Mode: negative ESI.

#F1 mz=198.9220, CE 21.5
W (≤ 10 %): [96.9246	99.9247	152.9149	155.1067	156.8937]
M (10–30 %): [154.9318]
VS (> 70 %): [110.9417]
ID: Reads as inorganic or metal-containing ion. Confidence 0.80. Eluted at 92 s.

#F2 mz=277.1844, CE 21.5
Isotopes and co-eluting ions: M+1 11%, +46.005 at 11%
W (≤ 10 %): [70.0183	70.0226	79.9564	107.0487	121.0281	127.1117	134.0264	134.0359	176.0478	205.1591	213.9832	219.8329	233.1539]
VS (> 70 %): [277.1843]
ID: Tentative composition C14H29O3S-. This scan alone may not settle the call. Eluted at 92 s.

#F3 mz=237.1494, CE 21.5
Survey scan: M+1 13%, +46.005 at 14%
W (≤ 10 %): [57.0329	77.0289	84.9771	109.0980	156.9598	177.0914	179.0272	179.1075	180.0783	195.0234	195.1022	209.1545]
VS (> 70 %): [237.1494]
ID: C14H21O3-; most likely C14H22O3 as [M-H]-. No structure assigned. Confidence 0.83. Eluted at 92 s.
Peak assignments: 177.0914: C11H13O2- | 179.1075: C11H15O2- | 180.0783: C10H12O3-• | 195.1022: C11H15O3- | 209.1545: C13H21O2- | 237.1494: C14H21O3- (precursor)

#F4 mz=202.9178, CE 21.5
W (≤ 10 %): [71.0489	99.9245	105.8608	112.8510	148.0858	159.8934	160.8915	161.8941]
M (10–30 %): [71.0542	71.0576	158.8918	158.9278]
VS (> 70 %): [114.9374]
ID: Reads as inorganic or metal-containing ion. Confidence 0.80. Eluted at 93 s.

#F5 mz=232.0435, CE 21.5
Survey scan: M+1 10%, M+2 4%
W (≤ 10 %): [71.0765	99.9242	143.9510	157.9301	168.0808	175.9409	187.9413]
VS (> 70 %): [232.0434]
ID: Reads as inorganic or metal-containing ion. Confidence 0.80. Eluted at 93 s.

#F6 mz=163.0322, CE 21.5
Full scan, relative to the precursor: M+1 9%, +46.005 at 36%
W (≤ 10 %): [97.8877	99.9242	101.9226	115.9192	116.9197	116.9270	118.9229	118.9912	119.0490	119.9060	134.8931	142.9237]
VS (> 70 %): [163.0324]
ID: Reads as inorganic or metal-containing ion. Confidence 0.80. Eluted at 93 s.

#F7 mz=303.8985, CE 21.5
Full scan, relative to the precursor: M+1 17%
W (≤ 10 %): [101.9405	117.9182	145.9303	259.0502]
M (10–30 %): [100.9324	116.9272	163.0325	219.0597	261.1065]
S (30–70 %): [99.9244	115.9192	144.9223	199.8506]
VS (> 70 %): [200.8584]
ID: Reads as inorganic or metal-containing ion. Confidence 0.80. Eluted at 93 s.

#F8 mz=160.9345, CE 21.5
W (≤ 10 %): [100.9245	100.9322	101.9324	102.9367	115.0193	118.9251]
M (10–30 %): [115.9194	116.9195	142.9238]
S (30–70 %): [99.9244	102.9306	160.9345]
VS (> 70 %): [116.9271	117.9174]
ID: Reads as inorganic or metal-containing ion. Confidence 0.80. The spectrum may be mixed. Eluted at 94 s.

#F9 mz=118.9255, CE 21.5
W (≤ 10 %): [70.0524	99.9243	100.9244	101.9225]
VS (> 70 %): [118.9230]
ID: Reads as inorganic or metal-containing ion. Confidence 0.80. Eluted at 94 s.

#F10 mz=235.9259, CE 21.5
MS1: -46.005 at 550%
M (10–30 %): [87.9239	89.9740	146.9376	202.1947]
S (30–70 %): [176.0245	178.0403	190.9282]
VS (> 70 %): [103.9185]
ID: Reads as inorganic or metal-containing ion. Confidence 0.80. Eluted at 94 s.

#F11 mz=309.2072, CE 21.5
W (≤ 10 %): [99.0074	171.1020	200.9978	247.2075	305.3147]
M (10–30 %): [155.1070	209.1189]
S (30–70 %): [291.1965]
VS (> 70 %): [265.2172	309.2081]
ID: C18H29O4-; most likely C18H30O4 as [M-H]-. No structure assigned. Confidence 0.70. The spectrum may be mixed. Eluted at 94 s.
Peak assignments: 155.1070: C9H15O2- | 171.1020: C9H15O3- | 209.1189: C12H17O3- | 247.2075: C17H27O- | 265.2172: C17H29O2- | 291.1965: C18H27O3- | 309.2081: C18H29O4- (precursor)

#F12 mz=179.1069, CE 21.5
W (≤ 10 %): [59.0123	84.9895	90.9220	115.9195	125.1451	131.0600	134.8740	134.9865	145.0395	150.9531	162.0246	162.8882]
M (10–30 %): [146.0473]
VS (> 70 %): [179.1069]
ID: Reads as inorganic or metal-containing ion. This scan alone may not settle the call. Confidence 0.78. The spectrum may be mixed. Eluted at 95 s.

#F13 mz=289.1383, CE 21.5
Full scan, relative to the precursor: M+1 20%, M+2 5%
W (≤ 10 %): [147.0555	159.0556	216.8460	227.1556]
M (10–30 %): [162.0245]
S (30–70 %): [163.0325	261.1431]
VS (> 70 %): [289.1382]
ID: C16H21N2OS-; most likely C16H22N2OS as [M-H]-. No structure assigned. Confidence 0.89. Eluted at 95 s.
Peak assignments: 147.0555: C8H7N2O- | 163.0325: C8H7N2S- | 261.1431: C15H21N2S- | 289.1382: C16H21N2OS- (precursor)

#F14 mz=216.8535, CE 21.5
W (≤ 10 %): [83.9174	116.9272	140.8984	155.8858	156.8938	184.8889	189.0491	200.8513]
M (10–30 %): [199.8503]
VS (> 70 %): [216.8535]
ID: Reads as inorganic or metal-containing ion. Confidence 0.80. Eluted at 95 s.

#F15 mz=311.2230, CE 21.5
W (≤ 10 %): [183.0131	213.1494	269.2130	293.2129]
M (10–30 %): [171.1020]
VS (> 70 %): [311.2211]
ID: C18H31O4-; most likely C18H32O4 as [M-H]-. No structure assigned. Confidence 0.78. The spectrum may be mixed. Eluted at 95 s.
Peak assignments: 171.1020: C9H15O3- | 213.1494: C12H21O3- | 269.2130: C16H29O3- | 293.2129: C18H29O3- | 311.2211: C18H31O4- (precursor)

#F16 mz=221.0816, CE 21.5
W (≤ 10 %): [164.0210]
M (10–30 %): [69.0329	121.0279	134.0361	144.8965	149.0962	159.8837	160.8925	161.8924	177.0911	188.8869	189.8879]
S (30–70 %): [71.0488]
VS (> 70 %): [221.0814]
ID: [M-H]- of C12H14O4; best candidate, uncertain: Monobutyl phthalate, CCCCOC(=O)c1ccccc1C(=O)O. Eluted at 95 s.

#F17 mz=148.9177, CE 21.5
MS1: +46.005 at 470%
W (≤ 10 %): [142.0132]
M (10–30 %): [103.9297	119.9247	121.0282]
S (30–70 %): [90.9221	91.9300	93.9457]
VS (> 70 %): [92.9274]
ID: Reads as inorganic or metal-containing ion. Confidence 0.80. Eluted at 95 s.

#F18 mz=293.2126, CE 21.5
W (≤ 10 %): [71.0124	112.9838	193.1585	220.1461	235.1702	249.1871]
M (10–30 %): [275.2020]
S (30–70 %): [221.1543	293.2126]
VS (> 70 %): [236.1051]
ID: C18H29O3-; most likely C18H30O3 as [M-H]-. No structure assigned. The spectrum may be mixed. Eluted at 96 s.

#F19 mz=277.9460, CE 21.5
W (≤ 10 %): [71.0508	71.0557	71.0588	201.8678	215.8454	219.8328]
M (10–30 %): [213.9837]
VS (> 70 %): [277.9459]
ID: Reads as inorganic or metal-containing ion. This scan alone may not settle the call. Confidence 0.78. Eluted at 96 s.

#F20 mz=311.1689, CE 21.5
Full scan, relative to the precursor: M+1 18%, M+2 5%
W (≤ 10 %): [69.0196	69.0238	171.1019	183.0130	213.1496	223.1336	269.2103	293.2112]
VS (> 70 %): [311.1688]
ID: Tentative composition C17H27O3S-. This scan alone may not settle the call. Eluted at 96 s.

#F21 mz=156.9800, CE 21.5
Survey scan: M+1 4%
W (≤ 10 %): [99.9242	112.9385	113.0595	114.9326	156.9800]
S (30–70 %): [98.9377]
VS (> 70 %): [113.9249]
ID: Reads as inorganic or metal-containing ion. Confidence 0.80. Eluted at 97 s.

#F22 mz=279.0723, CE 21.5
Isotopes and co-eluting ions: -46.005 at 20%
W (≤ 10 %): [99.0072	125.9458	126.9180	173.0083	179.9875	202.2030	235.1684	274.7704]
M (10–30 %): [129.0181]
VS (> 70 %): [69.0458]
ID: Tentative composition C10H15O9-. This scan alone may not settle the call. Eluted at 97 s.

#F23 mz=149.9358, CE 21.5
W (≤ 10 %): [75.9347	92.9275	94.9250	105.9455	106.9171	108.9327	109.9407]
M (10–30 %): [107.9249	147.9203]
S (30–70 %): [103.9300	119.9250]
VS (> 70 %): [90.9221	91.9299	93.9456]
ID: Reads as inorganic or metal-containing ion. Confidence 0.80. Eluted at 98 s.

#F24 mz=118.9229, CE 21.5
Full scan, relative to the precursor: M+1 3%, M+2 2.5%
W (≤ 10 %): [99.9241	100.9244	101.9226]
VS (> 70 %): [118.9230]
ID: Reads as inorganic or metal-containing ion. Confidence 0.80. Eluted at 98 s.

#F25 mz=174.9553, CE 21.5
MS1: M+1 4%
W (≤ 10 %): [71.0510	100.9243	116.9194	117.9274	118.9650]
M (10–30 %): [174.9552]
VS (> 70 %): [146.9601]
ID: Reads as inorganic or metal-containing ion. Confidence 0.80. Eluted at 98 s.

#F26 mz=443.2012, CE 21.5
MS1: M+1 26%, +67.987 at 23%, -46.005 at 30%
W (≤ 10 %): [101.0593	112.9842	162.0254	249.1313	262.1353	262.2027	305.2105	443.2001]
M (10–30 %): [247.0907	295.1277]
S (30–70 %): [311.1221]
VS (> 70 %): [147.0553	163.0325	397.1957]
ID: Tentative composition C24H31N2O4S-. Eluted at 98 s.

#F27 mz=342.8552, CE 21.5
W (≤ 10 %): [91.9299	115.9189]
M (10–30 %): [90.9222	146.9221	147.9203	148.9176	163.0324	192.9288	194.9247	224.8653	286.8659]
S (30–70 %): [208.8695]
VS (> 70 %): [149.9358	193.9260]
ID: Reads as inorganic or metal-containing ion. Confidence 0.80. Eluted at 99 s.

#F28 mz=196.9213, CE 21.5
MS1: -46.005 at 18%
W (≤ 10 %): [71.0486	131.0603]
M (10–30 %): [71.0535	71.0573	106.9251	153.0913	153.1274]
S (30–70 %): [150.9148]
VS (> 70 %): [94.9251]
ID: Reads as inorganic or metal-containing ion. Confidence 0.80. Eluted at 99 s.

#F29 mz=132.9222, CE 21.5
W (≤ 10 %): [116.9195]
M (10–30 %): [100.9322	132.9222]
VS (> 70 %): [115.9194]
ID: Reads as inorganic or metal-containing ion. This scan alone may not settle the call. Confidence 0.78. Eluted at 99 s.

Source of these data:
Organism: Solanum lycopersicum
Acquired on: Thermo Q Exactive Plus Orbitrap
Strain: Moneymaker
Extract: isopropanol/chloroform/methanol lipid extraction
Material: roots
Treatment: control (no waterlogging)
Method: C30 reversed phase, negative mode
This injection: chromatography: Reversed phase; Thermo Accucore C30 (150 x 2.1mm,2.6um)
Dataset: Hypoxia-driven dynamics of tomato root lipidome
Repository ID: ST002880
